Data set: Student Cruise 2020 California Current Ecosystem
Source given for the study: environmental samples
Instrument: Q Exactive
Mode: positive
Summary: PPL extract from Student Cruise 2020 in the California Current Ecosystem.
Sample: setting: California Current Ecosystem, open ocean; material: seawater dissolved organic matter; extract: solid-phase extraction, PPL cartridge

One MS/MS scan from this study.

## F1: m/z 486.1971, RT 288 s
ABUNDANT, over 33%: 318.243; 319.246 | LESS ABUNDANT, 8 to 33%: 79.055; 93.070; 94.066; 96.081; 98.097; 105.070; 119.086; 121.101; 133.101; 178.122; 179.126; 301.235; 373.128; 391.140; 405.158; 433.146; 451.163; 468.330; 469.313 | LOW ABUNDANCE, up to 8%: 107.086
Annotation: Ion C22H32NO11+, likely [M+NH4]+ of C22H28O11; structure open.
